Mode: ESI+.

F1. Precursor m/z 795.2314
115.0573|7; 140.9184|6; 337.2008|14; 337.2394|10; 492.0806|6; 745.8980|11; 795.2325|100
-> Tentative composition C34H44NaO20+. A better scan would help confirm this. Retention time: 1.9 min.

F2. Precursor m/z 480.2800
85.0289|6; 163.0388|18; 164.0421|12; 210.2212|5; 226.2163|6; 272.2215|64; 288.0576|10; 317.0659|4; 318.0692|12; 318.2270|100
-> Tentative composition C22H42NO10+. (p = 0.61). Retention time: 4.6 min.
Annotated peaks: m/z 85.0289 C4H5O2+; m/z 163.0388 C9H7O3+; m/z 210.2212 C14H28N+; m/z 226.2163 C14H28NO+; m/z 272.2215 C15H30NO3+; m/z 318.2270 C16H32NO5+

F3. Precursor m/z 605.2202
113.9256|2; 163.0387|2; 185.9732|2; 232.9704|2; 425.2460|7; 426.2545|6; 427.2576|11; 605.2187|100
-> Composition C28H38NaO13+; not identified further. A better scan would help confirm this. Retention time: 4.5 min.

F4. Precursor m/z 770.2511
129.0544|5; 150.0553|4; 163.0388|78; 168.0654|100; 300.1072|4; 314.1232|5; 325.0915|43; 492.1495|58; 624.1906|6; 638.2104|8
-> Likely formula C34H43NO19 ([M+H]+, ion C34H44NO19+). (p = 0.84). Retention time: 1.9 min.
Annotated peaks: m/z 129.0544 C6H9O3+; m/z 150.0553 C8H8NO2+; m/z 163.0388 C9H7O3+; m/z 168.0654 C8H10NO3+; m/z 300.1072 C13H18NO7+; m/z 314.1232 C14H20NO7+; m/z 325.0915 C15H17O8+; m/z 492.1495 C23H26NO11+

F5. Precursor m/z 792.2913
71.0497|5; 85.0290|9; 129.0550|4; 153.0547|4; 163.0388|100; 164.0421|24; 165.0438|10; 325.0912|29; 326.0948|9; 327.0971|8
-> Likely formula C34H46O20 ([M+NH4]+, ion C34H50NO20+). A better scan would help confirm this. (p = 0.90). Retention time: 3.8 min.
Annotated peaks: m/z 71.0497 C4H7O+; m/z 85.0290 C4H5O2+; m/z 129.0550 C6H9O3+; m/z 163.0388 C9H7O3+; m/z 325.0912 C15H17O8+

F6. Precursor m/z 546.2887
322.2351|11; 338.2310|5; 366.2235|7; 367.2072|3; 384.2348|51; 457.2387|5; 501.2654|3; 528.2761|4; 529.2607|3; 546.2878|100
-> Tentative composition C24H45NNaO11+. (p = 0.87). Retention time: 4.8 min.
Annotated peaks: m/z 322.2351 C17H33NNaO3+; m/z 338.2310 C17H33NNaO4+; m/z 384.2348 C18H35NNaO6+; m/z 529.2607 C24H42NaO11+ (loss of NH3); m/z 546.2878 C24H45NNaO11+ (precursor)

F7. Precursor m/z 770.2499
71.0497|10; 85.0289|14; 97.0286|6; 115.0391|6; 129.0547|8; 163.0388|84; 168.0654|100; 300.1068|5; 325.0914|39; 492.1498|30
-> Likely formula C34H43NO19 ([M+H]+, ion C34H44NO19+). (p = 0.86). Retention time: 3.6 min.
Annotated peaks: m/z 71.0497 C4H7O+; m/z 85.0289 C4H5O2+; m/z 97.0286 C5H5O2+; m/z 115.0391 C5H7O3+; m/z 129.0547 C6H9O3+; m/z 163.0388 C9H7O3+; m/z 168.0654 C8H10NO3+; m/z 325.0914 C15H17O8+; m/z 492.1498 C23H26NO11+

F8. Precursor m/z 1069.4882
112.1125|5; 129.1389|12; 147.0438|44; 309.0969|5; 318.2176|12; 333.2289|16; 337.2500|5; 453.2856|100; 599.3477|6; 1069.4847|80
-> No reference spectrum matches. No formula scored well. Fragments with one fitting formula: 129.1389 C7H17N2+, 112.1125 C7H14N+. Retention time: 1.9 min.

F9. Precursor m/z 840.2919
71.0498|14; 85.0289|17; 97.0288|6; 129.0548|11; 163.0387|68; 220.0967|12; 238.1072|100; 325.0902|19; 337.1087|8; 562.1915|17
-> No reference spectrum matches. No formula scored well. Fragments with one fitting formula: 129.0548 C6H9O3+, 97.0288 C5H5O2+, 85.0289 C4H5O2+. Retention time: 3.8 min.

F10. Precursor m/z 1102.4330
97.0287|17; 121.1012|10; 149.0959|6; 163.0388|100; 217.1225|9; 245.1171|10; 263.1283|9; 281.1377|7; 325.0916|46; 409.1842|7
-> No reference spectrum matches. No formula scored well. Fragments with one fitting formula: 149.0959 C10H13O+, 121.1012 C9H13+, 97.0287 C5H5O2+. Retention time: 4.8 min.

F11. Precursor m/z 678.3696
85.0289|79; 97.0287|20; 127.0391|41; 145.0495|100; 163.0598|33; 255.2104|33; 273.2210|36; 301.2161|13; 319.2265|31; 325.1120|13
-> [M+NH4]+ of C32H52O14; a weak lead is CC1(C(=O)OC2OC(CO)C(O)C(O)C2O)CCCC2(C)C3CCC4CC3(CCC12)CC4(CO)OC1OC(CO)C(O)C(O)C1O or something close to it. (p = 0.51). Retention time: 4.9 min.
Annotated peaks: m/z 85.0289 C4H5O2+; m/z 97.0287 C5H5O2+; m/z 127.0391 C6H7O3+; m/z 145.0495 C6H9O4+; m/z 163.0598 C6H11O5+; m/z 255.2104 C19H27+; m/z 273.2210 C19H29O+; m/z 301.2161 C20H29O2+; m/z 319.2265 C20H31O3+
Ranked candidates for C32H52O14 [M+NH4]+: CC1(C(=O)OC2OC(COC3OC(CO)C(O)C(O)C3O)C(O)C(O)C2O)CCCC2(C)C3CCC4CC3(CCC12)CC4(O)CO (23%); CC1(C(=O)OC2OC(CO)C(O)C(O)C2OC2OC(CO)C(O)C(O)C2O)CCCC2(C)C3CCC4CC3(CCC12)CC4(O)CO (in silico) (7%); CC1(C(=O)OC2OC(CO)C(O)C(O)C2O)CCCC2(C)C3CCC4CC3(CCC12)CC4(CO)OC1OC(CO)C(O)C(O)C1O (4%); not listed (66%)

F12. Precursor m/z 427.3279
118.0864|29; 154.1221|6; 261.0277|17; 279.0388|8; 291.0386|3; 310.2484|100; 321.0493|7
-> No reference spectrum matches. Formula candidates: C22H43N4O4+, score 0.18. Fragments with one fitting formula: 118.0864 C5H12NO2+. Retention time: 1.9 min.

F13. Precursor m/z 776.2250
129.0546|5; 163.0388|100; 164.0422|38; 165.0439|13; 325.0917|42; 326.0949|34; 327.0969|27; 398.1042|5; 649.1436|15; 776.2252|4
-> Tentative composition C32H42NO21+. Another ion of the same compound would help confirm this. (p = 0.71). Retention time: 4.0 min.
Annotated peaks: m/z 129.0546 C6H9O3+; m/z 163.0388 C9H7O3+; m/z 325.0917 C15H17O8+; m/z 776.2252 C32H42NO21+ (precursor)

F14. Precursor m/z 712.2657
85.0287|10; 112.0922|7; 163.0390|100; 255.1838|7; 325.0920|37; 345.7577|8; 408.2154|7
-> Likely formula C29H42O19 ([M+NH4]+, ion C29H46NO19+). A better scan would help confirm this. (p = 0.83). Retention time: 3.6 min.
Annotated peaks: m/z 85.0287 C4H5O2+; m/z 163.0390 C9H7O3+; m/z 325.0920 C15H17O8+

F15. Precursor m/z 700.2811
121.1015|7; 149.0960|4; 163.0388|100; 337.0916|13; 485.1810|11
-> Tentative composition C32H46NO16+. (p = 0.70). Retention time: 4.9 min.
Annotated peaks: m/z 121.1015 C9H13+; m/z 163.0388 C9H7O3+; m/z 337.0916 C16H17O8+

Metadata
Organism: Rotheca myricoides
MS platform: Orbitrap Fusion
Study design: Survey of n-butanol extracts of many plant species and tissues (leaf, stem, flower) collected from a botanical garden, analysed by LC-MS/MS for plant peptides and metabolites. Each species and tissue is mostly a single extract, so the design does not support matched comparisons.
Material: stem
Setting: botanical garden, adult live plants
Dataset: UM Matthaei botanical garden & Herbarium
